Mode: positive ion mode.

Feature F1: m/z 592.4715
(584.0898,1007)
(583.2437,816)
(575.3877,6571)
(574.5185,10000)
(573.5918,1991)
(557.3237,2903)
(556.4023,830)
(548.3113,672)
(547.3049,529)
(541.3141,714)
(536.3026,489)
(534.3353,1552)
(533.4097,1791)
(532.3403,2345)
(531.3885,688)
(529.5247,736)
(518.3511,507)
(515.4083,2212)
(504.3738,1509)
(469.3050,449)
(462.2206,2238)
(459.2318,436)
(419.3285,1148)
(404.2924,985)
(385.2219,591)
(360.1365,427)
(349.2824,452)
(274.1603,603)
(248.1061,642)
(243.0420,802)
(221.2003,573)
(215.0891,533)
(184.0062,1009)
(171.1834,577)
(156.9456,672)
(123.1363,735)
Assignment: Composition C32H67NO6P+; not identified further. This scan alone may not settle the call. Elutes at 14.7 min.

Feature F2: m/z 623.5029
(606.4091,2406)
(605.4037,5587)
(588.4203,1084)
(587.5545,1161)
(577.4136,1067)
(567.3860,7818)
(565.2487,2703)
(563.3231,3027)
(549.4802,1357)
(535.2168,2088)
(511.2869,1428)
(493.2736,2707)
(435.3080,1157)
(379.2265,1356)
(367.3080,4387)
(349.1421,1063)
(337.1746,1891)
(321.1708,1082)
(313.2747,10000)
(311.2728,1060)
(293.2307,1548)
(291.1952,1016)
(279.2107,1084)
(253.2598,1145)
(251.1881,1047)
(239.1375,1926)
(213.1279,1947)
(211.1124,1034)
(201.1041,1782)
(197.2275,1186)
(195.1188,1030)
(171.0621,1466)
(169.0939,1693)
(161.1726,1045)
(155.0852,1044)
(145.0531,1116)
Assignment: Tentative composition C41H67O4+. Elutes at 14.8 min.

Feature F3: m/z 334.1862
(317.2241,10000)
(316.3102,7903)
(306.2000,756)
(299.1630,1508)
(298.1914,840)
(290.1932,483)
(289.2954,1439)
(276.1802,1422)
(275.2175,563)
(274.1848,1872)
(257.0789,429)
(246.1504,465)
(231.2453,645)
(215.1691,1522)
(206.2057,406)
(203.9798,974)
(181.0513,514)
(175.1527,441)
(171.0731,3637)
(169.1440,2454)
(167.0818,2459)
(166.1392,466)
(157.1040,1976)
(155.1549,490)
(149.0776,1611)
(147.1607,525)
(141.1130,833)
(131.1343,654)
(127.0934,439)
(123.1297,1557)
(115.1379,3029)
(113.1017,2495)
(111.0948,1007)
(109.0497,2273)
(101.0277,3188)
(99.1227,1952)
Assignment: Low-mass fragments fit 167.0818 C8H11N2O2+, 147.1607 C6H19N4+, 141.1130 C6H13N4+, 109.0497 C3H9O4+. Formula: undetermined. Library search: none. Elutes at 14.8 min.

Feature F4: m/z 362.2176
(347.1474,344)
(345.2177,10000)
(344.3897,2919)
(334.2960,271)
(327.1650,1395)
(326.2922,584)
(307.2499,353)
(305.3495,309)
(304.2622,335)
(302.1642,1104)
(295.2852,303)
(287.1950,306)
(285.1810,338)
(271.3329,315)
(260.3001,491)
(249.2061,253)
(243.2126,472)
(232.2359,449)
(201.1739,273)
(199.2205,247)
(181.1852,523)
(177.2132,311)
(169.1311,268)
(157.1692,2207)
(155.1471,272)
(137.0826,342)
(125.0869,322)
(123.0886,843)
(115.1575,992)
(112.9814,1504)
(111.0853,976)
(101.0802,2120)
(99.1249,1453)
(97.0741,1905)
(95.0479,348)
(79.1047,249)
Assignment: Composition C17H32NO7+; not identified further. This scan alone may not settle the call. Elutes at 14.8 min.

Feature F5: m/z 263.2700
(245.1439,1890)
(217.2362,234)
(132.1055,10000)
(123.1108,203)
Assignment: Tentative composition C14H35N2O2+. This scan alone may not settle the call. Some main peaks are unassigned, so the spectrum may be mixed. Elutes at 14.9 min.

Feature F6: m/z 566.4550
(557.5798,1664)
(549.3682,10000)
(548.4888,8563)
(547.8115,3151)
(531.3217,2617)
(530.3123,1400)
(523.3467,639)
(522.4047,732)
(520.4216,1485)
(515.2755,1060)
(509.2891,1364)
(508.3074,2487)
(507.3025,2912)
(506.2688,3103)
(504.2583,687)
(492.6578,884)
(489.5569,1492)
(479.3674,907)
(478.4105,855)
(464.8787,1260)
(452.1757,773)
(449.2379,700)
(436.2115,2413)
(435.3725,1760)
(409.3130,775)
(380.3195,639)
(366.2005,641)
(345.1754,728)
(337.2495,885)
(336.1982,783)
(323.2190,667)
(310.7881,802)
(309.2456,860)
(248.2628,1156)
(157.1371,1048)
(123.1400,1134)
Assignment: Composition C30H65NO6P+; not identified further. This scan alone may not settle the call. Elutes at 14.9 min.

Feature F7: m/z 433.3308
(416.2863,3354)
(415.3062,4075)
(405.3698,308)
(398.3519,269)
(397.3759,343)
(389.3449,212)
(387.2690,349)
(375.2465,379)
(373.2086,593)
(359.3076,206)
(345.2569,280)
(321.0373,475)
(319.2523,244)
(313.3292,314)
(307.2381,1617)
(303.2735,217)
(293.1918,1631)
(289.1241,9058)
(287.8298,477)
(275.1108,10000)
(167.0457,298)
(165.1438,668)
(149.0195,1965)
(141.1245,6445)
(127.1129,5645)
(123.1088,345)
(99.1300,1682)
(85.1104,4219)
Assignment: Tentative composition C27H45O4+. This scan alone may not settle the call. Some main peaks are unassigned, so the spectrum may be mixed. Elutes at 15.0 min.

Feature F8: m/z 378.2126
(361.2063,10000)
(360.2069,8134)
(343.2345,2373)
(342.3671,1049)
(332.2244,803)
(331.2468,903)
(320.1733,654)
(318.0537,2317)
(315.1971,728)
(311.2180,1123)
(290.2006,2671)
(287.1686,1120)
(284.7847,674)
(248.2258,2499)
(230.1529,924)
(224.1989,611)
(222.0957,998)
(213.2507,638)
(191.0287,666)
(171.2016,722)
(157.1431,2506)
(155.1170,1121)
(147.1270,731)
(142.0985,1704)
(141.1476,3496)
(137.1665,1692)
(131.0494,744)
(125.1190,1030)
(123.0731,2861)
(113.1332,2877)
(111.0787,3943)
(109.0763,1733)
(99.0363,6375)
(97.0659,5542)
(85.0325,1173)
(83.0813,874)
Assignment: Low-mass fragments fit 113.1332 C8H17+, 109.0763 C6H9N2+. Formula: undetermined. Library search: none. Elutes at 15.1 min.

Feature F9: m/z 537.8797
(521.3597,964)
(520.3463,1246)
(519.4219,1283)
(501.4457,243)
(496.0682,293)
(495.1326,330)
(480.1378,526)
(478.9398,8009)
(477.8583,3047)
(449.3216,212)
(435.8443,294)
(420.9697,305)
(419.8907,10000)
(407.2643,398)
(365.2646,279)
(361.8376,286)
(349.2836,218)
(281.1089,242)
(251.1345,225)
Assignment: Likely inorganic or metal-containing ion. This scan alone may not settle the call. (p = 0.78). Elutes at 15.2 min.

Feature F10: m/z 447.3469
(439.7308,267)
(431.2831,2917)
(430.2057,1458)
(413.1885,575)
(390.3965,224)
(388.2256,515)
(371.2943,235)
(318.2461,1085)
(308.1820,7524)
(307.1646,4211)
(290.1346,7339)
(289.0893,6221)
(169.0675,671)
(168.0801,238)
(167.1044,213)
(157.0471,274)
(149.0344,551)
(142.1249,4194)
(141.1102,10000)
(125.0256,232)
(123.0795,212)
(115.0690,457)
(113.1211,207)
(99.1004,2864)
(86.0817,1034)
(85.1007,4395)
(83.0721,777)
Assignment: Tentative composition C28H47O4+. Some main peaks are unassigned, so the spectrum may be mixed. Elutes at 15.2 min.

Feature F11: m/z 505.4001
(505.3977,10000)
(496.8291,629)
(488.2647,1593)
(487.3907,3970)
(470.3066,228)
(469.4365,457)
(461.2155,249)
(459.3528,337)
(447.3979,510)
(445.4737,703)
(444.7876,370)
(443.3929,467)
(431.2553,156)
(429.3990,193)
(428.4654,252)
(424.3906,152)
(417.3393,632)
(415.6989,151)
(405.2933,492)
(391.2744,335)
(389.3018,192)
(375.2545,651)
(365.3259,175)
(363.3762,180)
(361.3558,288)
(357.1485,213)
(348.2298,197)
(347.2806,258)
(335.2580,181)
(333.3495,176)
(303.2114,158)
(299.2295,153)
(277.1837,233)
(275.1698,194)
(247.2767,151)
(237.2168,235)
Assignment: Tentative composition C30H53N2O4+. (p = 0.56). Elutes at 15.3 min.
Peak formulas, by exact mass: 335.2580 C21H35O3+; 375.2545 C23H35O4+; 417.3393 C30H43N+•; 487.3907 C30H51N2O3+ (loss of H2O); 505.3977 C30H53N2O4+ precursor

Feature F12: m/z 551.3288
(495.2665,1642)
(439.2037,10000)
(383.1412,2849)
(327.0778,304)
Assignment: [M+H]+ of C34H47O4P; best candidate, uncertain: bis(2,4-ditert-butylphenyl) phenyl phosphate, CC(C)(C)c1ccc(OP(=O)(Oc2ccccc2)Oc2ccc(C(C)(C)C)cc2C(C)(C)C)c(C(C)(C)C)c1. Class: Organic phosphoric acids and derivatives. (p = 0.55). Elutes at 15.3 min.
Peak formulas, by exact mass: 383.1412 C22H24O4P+; 439.2037 C26H32O4P+; 495.2665 C30H40O4P+ (loss of C4H8)
Ranked candidates for C34H47O4P [M+H]+: bis(2,4-ditert-butylphenyl) phenyl phosphate, CC(C)(C)c1ccc(OP(=O)(Oc2ccccc2)Oc2ccc(C(C)(C)C)cc2C(C)(C)C)c(C(C)(C)C)c1 0.55; not listed 0.45

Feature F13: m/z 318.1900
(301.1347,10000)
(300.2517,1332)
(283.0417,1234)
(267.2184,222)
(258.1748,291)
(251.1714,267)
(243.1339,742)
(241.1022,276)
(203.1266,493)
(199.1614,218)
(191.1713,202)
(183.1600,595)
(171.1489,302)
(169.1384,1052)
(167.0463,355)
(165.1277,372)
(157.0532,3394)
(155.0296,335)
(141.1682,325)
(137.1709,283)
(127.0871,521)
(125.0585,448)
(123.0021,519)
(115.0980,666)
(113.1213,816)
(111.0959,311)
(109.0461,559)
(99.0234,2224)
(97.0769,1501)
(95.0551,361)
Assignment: Composition C15H28NO6+; not identified further. This scan alone may not settle the call. Some main peaks are unassigned, so the spectrum may be mixed. Elutes at 15.4 min.

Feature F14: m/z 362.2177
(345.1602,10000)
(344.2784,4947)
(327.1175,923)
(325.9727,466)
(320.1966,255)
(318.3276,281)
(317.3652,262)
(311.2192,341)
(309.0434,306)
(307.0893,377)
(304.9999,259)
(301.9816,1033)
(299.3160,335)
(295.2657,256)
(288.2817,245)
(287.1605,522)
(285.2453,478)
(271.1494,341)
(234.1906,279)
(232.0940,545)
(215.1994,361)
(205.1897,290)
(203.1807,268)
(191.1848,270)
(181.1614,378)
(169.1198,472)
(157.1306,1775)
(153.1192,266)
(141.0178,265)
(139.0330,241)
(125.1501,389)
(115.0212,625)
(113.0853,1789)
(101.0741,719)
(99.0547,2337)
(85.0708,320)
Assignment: Tentative composition C17H32NO7+. This scan alone may not settle the call. Elutes at 15.5 min.

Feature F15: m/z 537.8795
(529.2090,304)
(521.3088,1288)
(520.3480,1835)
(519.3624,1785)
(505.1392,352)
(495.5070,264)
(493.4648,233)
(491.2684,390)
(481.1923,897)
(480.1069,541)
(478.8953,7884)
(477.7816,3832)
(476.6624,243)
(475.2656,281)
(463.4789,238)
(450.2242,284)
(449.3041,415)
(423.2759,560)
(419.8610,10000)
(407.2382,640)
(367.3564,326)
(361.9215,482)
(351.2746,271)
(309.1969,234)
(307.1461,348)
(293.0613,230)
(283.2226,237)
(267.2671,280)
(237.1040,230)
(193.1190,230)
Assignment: Likely inorganic or metal-containing ion. This scan alone may not settle the call. (p = 0.78). Elutes at 15.5 min.

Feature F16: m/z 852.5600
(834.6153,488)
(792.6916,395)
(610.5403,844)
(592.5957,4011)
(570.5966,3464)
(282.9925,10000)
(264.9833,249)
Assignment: Tentative composition C43H83NO13P+. Elutes at 15.8 min.

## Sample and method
Acquired on: LTQ Velos ETD
Study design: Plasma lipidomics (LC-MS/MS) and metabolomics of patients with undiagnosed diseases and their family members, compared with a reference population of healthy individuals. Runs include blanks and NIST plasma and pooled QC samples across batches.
Run type: pooled QC
Method: LC-MS/MS lipidomics, positive mode
Dataset: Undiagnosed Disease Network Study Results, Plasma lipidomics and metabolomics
